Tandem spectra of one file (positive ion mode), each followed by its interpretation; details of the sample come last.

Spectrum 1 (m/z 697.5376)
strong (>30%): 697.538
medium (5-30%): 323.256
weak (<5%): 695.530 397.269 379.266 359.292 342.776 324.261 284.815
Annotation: Likely formula C42H74O6 ([M+Na]+, ion C42H74NaO6+). This ion alone may not settle the call. (p = 0.78). RT = 9.6 min.
Assigned peaks: 323.256 C18H36NaO3+; 359.292 C22H40NaO2+; 697.538 precursor

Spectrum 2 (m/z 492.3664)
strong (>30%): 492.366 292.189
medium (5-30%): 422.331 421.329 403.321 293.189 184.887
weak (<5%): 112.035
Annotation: Likely formula C27H51NO5 ([M+Na]+, ion C27H51NNaO5+). (p = 0.78). RT = 8.5 min.
Assigned peaks: 292.189 C15H27NNaO3+; 403.321 C26H43O3+; 421.329 C24H46NaO4+; 492.366 precursor

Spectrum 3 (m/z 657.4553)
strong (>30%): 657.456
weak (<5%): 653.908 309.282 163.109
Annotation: The ion is C34H66NaO10+. This ion alone may not settle the call. RT = 8.3 min

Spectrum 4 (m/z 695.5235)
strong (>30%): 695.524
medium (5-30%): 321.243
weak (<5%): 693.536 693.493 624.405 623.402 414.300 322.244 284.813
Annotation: Tentative composition C42H72NaO6+. A better scan would help confirm this. RT = 9.3 min

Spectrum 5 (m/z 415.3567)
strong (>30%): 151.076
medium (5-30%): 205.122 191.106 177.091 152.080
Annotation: Likely formula C28H46O2 ([M+H]+, ion C28H47O2+). Likely class: Prenol lipids. (p = 0.70). RT = 8.4 min.
Assigned peaks: 151.076 C9H11O2+; 177.091 C11H13O2+; 191.106 C12H15O2+; 205.122 C13H17O2+
Possible structures for C28H46O2 [M+H]+ (probability): CC(C)=CCCC(C)CCCC(C)CCCC1(C)CCc2cc(O)c(C)c(C)c2O1 28%; CC(C)=CCCC(C)CCCC(C)CCCC1(C)CCc2c(C)c(O)cc(C)c2O1 13%; other 59%

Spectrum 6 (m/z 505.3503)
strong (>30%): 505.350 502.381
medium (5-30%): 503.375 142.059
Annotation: Tentative composition C28H50NaO6+. A better scan would help confirm this. RT = 7.8 min

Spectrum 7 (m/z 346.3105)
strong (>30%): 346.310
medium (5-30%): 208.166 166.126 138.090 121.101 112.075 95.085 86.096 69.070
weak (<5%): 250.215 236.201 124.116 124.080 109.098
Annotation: Tentatively the lipid FA 18:3 amide of piperidine (C23H39NO, [M+H]+). (p = 0.73). RT = 8.5 min.
Assigned peaks: 69.070 C5H9+; 86.096 C5H12N+; 95.085 C7H11+; 112.075 C6H10NO+; 121.101 C9H13+; 236.201 C15H26NO+; 346.310 precursor

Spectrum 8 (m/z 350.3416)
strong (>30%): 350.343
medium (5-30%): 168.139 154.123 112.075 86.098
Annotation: Likely formula C23H43NO ([M+H]+, ion C23H44NO+). (p = 0.86). RT = 9.1 min.
Assigned peaks: 112.075 C6H10NO+; 154.123 C9H16NO+; 168.139 C10H18NO+; 350.343 precursor

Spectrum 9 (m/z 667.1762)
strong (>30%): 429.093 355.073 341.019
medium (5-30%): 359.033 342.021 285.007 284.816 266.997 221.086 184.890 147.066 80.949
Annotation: Likely siloxane background ion. A better scan would help confirm this. (p = 0.93). RT = 9.3 min

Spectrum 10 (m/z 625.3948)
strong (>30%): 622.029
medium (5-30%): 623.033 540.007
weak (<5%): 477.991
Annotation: Tentative composition C32H58NaO10+. This ion alone may not settle the call. Much of the strong signal is not assigned to this ion. RT = 9.4 min

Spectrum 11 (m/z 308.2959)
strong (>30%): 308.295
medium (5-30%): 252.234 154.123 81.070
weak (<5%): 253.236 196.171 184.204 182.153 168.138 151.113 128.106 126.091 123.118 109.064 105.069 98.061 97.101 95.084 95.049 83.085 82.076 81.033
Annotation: Tentative composition C20H38NO+. (p = 0.80). RT = 8.3 min.
Assigned peaks: 81.033 C5H5O+; 81.070 C6H9+; 83.085 C6H11+; 95.049 C6H7O+; 97.101 C7H13+; 98.061 C5H8NO+; 105.069 C8H9+; 109.064 C7H9O+; 123.118 C9H15+; 126.091 C7H12NO+; 128.106 C7H14NO+; 154.123 C9H16NO+; 168.138 C10H18NO+; 308.295 precursor

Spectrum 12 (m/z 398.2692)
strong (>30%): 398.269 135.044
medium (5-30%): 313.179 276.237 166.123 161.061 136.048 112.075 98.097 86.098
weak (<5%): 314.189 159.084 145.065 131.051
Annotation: [M+H]+ of C25H35NO3; a weak lead is O=C(C=CCCCCCCCCC=Cc1ccc2c(c1)OCO2)N1CCCCC1 or something close to it. (p = 0.55). RT = 7.8 min.
Assigned peaks: 86.098 C5H12N+; 98.097 C6H12N+; 112.075 C6H10NO+; 135.044 C8H7O2+; 145.065 C10H9O+; 161.061 C10H9O2+; 166.123 C10H16NO+; 313.179 C20H25O3+; 398.269 precursor
Possible structures for C25H35NO3 [M+H]+ (probability): O=C(C=CCCCCCCCCC=Cc1ccc2c(c1)OCO2)N1CCCCC1 55%; other 45%

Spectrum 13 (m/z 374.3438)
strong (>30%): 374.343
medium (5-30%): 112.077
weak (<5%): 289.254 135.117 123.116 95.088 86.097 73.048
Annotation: Tentative composition C25H44NO+. A better scan would help confirm this. (p = 0.66). RT = 9.3 min.
Assigned peaks: 86.097 C5H12N+; 112.077 C6H10NO+; 135.117 C10H15+; 374.343 precursor
Possible structures for C25H43NO [M+H]+ (probability): CC(CCC(C)(C)N)C1CCC2C3CC=C4CC(O)CCC4C3CCC12C 14%; CC(CCC(C)(C)O)C1CCC2C3CC=C4CC(N)CCC4C3CCC12C 8%; CCCCCCNC1CCC2C3CC=C4CC(O)CCC4(C)C3CCC12C 4%; other 74%

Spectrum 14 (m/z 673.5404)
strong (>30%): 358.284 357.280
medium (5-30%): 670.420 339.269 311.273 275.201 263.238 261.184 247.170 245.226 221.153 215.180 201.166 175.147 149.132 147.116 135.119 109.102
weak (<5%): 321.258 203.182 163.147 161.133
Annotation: Tentative composition C42H73O6+. (p = 0.55). RT = 9.3 min.
Assigned peaks: 109.102 C8H13+; 149.132 C11H17+; 161.133 C12H17+; 215.180 C16H23+; 221.153 C14H21O2+; 245.226 C18H29+; 247.170 C16H23O2+; 263.238 C18H31O+; 275.201 C18H27O2+; 311.273 C23H35+; 321.258 C24H33+; 339.269 C24H35O+; 357.280 C24H37O2+
Possible structures for C42H72O6 [M+H]+ (probability): CCCCCCC(O)CC=CCCCCCCCC(=O)OC1CCC2(C)C(CCC3C2CC(O)C2(C)C(C(C)CCC(=O)O)CCC32)C1 (in silico) 7%; CCCCCCC(O)CC=CCCCCCCCC(=O)OC1CCC2(C)C(C1)CC(O)C1C2CCC2(C)C(C(C)CCC(=O)O)CCC12 (in silico) 4%; other 89%

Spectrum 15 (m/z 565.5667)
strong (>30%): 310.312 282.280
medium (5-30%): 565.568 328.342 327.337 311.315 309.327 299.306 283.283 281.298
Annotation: Likely N-[2-(hexadecanoylamino)ethyl]octadecanamide, CCCCCCCCCCCCCCCCCC(=O)NCCNC(=O)CCCCCCCCCCCCCCC or a close isomer (C36H72N2O2, [M+H]+). (p = 0.73). RT = 9.5 min.
Assigned peaks: 282.280 C18H36NO+; 299.306 C18H39N2O+; 309.327 C20H41N2+; 310.312 C20H40NO+; 327.337 C20H43N2O+; 565.568 precursor
Possible structures for C36H72N2O2 [M+H]+ (probability): N-[2-(hexadecanoylamino)ethyl]octadecanamide, CCCCCCCCCCCCCCCCCC(=O)NCCNC(=O)CCCCCCCCCCCCCCC 73%; other 27%

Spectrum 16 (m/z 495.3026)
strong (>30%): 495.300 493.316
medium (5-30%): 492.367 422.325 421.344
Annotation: Tentative composition C33H39N2O2+. A better scan would help confirm this. RT = 9.0 min

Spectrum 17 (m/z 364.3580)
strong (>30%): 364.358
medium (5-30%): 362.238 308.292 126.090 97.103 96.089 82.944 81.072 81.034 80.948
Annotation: Tentative composition C24H46NO+. A better scan would help confirm this. RT = 9.4 min

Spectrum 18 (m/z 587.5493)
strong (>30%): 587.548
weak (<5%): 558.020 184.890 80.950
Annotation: The ion is C36H72N2NaO2+. This ion alone may not settle the call. RT = 9.5 min

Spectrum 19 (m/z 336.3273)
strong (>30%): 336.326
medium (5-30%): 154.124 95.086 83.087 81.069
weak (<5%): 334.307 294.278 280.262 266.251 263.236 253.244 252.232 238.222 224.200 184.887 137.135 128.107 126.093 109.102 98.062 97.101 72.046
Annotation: Probably FA 18:2 amide of isobutylamine, C22H41NO, as [M+H]+. RT = 8.6 min

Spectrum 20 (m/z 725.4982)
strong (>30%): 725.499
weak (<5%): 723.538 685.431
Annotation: Tentative composition C39H74KO9+. This ion alone may not settle the call. RT = 9.3 min

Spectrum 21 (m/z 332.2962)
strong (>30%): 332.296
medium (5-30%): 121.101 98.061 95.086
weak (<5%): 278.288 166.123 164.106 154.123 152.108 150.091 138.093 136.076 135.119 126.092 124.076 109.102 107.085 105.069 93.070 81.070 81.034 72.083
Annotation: Probably FA 18:3 amide of pyrrolidine, C22H37NO, as [M+H]+. (p = 0.72). RT = 8.5 min.
Assigned peaks: 81.034 C5H5O+; 81.070 C6H9+; 93.070 C7H9+; 95.086 C7H11+; 98.061 C5H8NO+; 107.085 C8H11+; 109.102 C8H13+; 121.101 C9H13+; 124.076 C7H10NO+; 126.092 C7H12NO+; 136.076 C8H10NO+; 150.091 C9H12NO+; 152.108 C9H14NO+; 154.123 C9H16NO+; 164.106 C10H14NO+; 166.123 C10H16NO+; 332.296 precursor

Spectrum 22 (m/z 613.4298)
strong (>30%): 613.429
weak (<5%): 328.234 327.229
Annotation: Likely formula C32H62O9 ([M+Na]+, ion C32H62NaO9+). This ion alone may not settle the call. (p = 0.89). RT = 8.3 min

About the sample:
Source: Homo sapiens
Instrument: maXis
Preparation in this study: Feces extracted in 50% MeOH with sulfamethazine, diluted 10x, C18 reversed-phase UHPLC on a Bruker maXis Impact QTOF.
Treatment: with buffer
Clinical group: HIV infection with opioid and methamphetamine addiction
Method: C18 RP-UHPLC, Bruker maXis Impact
Material: feces
Extract: 50% methanol
Project: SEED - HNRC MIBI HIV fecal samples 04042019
